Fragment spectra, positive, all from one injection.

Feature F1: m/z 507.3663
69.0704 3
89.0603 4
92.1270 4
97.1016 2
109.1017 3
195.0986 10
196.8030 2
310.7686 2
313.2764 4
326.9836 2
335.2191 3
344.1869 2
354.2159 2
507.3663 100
Small ions: 109.1017 C8H13+, 97.1016 C7H13+, 89.0603 C4H9O2+, 69.0704 C5H9+. No formula scored well. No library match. tR 21.6 min.

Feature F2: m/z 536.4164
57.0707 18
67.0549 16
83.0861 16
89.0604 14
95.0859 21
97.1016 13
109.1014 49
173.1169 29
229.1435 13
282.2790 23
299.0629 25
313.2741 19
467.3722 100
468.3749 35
Small ions: 109.1014 C8H13+, 97.1016 C7H13+, 95.0859 C7H11+, 89.0604 C4H9O2+, 83.0861 C6H11+. No formula scored well. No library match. tR 21.4 min.

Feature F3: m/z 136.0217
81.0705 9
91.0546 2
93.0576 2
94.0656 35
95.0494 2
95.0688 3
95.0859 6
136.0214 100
Best ion formula, uncertain: C7H6NS+. The call may need more than this one scan. tR 21.7 min.

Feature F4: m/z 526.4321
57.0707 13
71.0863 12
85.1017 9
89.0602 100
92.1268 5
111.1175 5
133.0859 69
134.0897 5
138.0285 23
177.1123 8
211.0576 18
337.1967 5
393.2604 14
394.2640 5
Best ion formula, uncertain: C27H60NO8+. tR 21.2 min.
Peak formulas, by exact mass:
57.0707: C4H9+
71.0863: C5H11+
85.1017: C6H13+
111.1175: C8H15+
Chance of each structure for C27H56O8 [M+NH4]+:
23% CCCCCCCCCCCCCOCCOCCOCCOCCOCCOCCOCCO
3% CC(C)CCCCCCCCCCOCCOCCOCCOCCOCCOCCOCCO
3% CCCCCCCCCCCC(C)OCCOCCOCCOCCOCCOCCOCCO (in silico)
71% other

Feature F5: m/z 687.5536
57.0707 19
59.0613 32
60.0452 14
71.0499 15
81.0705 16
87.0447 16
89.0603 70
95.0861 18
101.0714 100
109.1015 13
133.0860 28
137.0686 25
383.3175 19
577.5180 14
Best ion formula, uncertain: C41H76NaO6+. The call may need more than this one scan. tR 21.6 min.
Peak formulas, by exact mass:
57.0707: C4H9+
71.0499: C4H7O+
81.0705: C6H9+
87.0447: C4H7O2+
95.0861: C7H11+
109.1015: C8H13+
383.3175: C23H43O4+
577.5180: C35H70NaO4+

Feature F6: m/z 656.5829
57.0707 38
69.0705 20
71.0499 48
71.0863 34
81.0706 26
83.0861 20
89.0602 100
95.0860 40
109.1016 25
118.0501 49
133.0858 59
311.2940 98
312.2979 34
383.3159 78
Best ion formula, uncertain: C39H78NO6+. tR 21.5 min.
Peak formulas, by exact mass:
57.0707: C4H9+
69.0705: C5H9+
71.0499: C4H7O+
71.0863: C5H11+
81.0706: C6H9+
83.0861: C6H11+
95.0860: C7H11+
109.1016: C8H13+
383.3159: C23H43O4+

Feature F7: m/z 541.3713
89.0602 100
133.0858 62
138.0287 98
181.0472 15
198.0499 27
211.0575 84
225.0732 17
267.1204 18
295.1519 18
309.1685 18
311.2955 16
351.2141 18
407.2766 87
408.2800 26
Small ions: 133.0858 C6H13O3+, 89.0602 C4H9O2+. No formula scored well. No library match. tR 21.3 min.

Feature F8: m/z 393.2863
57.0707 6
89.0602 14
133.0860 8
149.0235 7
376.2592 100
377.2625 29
Best ion formula, uncertain: C21H37N4O3+. tR 21.3 min.

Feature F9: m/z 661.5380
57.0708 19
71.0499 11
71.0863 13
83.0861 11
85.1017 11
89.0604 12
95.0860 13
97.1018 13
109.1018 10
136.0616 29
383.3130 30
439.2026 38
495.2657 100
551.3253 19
Composition C39H74NaO6+; not identified further. Much of the strong signal is not assigned to this ion. tR 21.3 min.

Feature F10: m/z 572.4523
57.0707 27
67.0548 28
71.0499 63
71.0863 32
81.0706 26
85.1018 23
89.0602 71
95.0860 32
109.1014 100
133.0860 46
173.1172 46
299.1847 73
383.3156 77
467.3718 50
Best ion formula, uncertain: C32H62NO7+. tR 21.3 min.
Peak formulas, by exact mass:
57.0707: C4H9+
67.0548: C5H7+
71.0499: C4H7O+
71.0863: C5H11+
81.0706: C6H9+
85.1018: C6H13+
95.0860: C7H11+
109.1014: C8H13+
173.1172: C9H17O3+
383.3156: C23H43O4+

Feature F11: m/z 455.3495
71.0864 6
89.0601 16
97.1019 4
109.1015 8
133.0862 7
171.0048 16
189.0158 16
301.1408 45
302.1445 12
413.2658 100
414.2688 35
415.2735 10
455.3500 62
Small ions: 133.0862 C6H13O3+, 109.1015 C8H13+, 89.0601 C4H9O2+. No formula scored well. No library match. tR 21.5 min.

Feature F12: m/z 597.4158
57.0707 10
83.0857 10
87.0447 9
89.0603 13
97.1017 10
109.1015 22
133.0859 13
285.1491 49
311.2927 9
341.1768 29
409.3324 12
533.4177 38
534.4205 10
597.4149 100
Small ions: 133.0859 C6H13O3+, 109.1015 C8H13+, 97.1017 C7H13+, 89.0603 C4H9O2+, 83.0857 C6H11+. No formula scored well. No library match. tR 21.3 min.

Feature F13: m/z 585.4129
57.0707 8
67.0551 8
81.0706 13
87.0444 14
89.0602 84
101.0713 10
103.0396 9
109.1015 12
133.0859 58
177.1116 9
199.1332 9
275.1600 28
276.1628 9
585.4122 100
Small ions: 133.0859 C6H13O3+, 109.1015 C8H13+, 103.0396 C4H7O3+, 101.0713 C4H9N2O+, 89.0602 C4H9O2+, 87.0444 C4H7O2+. No formula scored well. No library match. tR 21.6 min.

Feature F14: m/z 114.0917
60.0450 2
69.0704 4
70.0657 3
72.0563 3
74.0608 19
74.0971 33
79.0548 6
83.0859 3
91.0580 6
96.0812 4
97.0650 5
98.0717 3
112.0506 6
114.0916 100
Best ion formula, uncertain: C6H12NO+. tR 21.3 min.
Peak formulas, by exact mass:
60.0450: C2H6NO+ loss of C4H6
69.0704: C5H9+ loss of CH3NO
70.0657: C4H8N+ loss of C2H4O
74.0608: C3H8NO+ loss of C3H4
79.0548: C6H7+ loss of H2O + NH3
96.0812: C6H10N+ loss of H2O
97.0650: C6H9O+ loss of NH3
114.0916: C6H12NO+ precursor

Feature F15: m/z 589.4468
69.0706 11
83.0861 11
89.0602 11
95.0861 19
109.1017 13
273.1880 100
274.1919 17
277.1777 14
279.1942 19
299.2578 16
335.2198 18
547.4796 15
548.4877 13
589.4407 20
Best ion formula, uncertain: C36H61O6+. tR 21.5 min.

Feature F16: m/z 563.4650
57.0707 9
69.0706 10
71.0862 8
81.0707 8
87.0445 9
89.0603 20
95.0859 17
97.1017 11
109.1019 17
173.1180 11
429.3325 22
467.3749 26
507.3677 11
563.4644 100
Small ions: 173.1180 C9H17O3+, 97.1017 C7H13+, 95.0859 C7H11+, 89.0603 C4H9O2+, 87.0445 C4H7O2+. No formula scored well. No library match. tR 21.2 min.

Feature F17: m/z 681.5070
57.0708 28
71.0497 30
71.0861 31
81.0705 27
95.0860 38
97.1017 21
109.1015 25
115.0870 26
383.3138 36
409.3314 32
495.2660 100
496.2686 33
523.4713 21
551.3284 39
Likely formula C41H70O6 ([M+Na]+, ion C41H70NaO6+). Likely class: Glycerolipids. This ion alone may not settle the call. tR 21.5 min.
Peak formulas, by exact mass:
57.0708: C4H9+
71.0497: C4H7O+
71.0861: C5H11+
81.0705: C6H9+
95.0860: C7H11+
97.1017: C7H13+
109.1015: C8H13+
383.3138: C21H44NaO4+
409.3314: C25H45O4+
523.4713: C31H64NaO4+

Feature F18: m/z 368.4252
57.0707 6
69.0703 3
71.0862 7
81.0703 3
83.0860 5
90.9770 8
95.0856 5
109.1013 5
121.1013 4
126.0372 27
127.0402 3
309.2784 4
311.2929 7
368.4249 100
Small ions: 121.1013 C9H13+, 109.1013 C8H13+, 95.0856 C7H11+, 83.0860 C6H11+, 81.0703 C6H9+, 71.0862 C5H11+, 69.0703 C5H9+. No formula scored well. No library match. tR 21.2 min.

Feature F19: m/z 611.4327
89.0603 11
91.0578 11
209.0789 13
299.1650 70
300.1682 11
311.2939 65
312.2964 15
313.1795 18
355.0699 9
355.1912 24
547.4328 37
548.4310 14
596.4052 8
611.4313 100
Small ions: 89.0603 C4H9O2+. No formula scored well. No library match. tR 21.7 min.

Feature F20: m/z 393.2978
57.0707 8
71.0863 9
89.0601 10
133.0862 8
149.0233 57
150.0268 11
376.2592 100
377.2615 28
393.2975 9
Small ions: 149.0233 C8H5O3+, 133.0862 C6H13O3+, 89.0601 C4H9O2+. Candidate ion formulas, none certain: C22H42NaO4+, score 0.14. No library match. tR 21.6 min.

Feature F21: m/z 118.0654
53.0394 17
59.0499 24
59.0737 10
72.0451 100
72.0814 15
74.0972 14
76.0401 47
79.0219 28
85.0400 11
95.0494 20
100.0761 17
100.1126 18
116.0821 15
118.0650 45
Best ion formula, uncertain: C8H8N+. The call may need more than this one scan. tR 21.6 min.

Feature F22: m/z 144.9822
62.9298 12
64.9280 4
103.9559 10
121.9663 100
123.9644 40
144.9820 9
Likely inorganic or metal-containing ion. tR 21.7 min.

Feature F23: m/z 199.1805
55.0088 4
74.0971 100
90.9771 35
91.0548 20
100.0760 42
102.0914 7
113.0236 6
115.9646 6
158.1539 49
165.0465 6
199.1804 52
Best ion formula, uncertain: C11H23N2O+. tR 21.7 min.
Peak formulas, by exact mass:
74.0971: C4H12N+
91.0548: C7H7+
100.0760: C5H10NO+ loss of C6H13N
102.0914: C5H12NO+ loss of C6H11N
158.1539: C9H20NO+ loss of C2H3N
199.1804: C11H23N2O+ precursor

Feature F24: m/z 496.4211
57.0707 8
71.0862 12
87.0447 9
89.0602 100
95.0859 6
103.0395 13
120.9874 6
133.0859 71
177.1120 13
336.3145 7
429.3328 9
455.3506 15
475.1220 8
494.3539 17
Tentatively 3,6,9,12,15,18-Hexaoxadotriacontan-1-ol, CCCCCCCCCCCCCCOCCOCCOCCOCCOCCOCCO or a related isomer (C26H54O7, [M+NH4]+). Likely class: Organooxygen compounds. tR 21.5 min.
Peak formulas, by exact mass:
57.0707: C4H9+
71.0862: C5H11+
87.0447: C4H7O2+
95.0859: C7H11+
103.0395: C4H7O3+
Chance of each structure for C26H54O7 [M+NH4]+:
27% 3,6,9,12,15,18-Hexaoxadotriacontan-1-ol, CCCCCCCCCCCCCCOCCOCCOCCOCCOCCOCCO
73% other

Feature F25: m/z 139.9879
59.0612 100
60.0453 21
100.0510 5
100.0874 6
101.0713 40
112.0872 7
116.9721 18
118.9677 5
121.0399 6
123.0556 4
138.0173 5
No formula scored well. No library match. tR 21.3 min.

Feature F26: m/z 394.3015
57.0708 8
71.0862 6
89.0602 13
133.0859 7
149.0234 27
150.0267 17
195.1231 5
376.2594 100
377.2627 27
Small ions: 149.0234 C8H5O3+, 133.0859 C6H13O3+, 89.0602 C4H9O2+. No formula scored well. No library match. tR 21.5 min.

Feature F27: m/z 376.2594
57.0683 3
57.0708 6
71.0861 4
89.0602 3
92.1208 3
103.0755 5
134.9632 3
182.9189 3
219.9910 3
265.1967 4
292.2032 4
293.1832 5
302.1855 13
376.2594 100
Best ion formula, uncertain: C21H34N3O3+. The call may need more than this one scan. tR 21.6 min.

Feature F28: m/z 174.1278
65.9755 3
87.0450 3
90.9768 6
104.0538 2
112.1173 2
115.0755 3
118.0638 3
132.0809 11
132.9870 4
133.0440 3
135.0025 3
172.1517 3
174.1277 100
Likely formula C12H15N ([M+H]+, ion C12H16N+). tR 21.5 min.

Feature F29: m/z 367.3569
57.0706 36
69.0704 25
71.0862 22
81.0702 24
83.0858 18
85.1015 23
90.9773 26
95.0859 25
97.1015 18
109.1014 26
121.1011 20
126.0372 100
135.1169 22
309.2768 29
Likely formula C24H46O2 ([M+H]+, ion C24H47O2+). tR 21.2 min.
Peak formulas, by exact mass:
57.0706: C4H9+
69.0704: C5H9+
71.0862: C5H11+
81.0702: C6H9+
83.0858: C6H11+
85.1015: C6H13+
95.0859: C7H11+
97.1015: C7H13+
109.1014: C8H13+
121.1011: C9H13+
135.1169: C10H15+

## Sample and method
Sample origin: Streptomyces nojiriensis
Instrument: Q Exactive HF
Study design: Test upload of LC-MS data from Streptomyces nojiriensis, strain JCM3382, with three runs that appear to be replicates.
Strain: JCM3382
Study: Test upload 20210730 test Data set
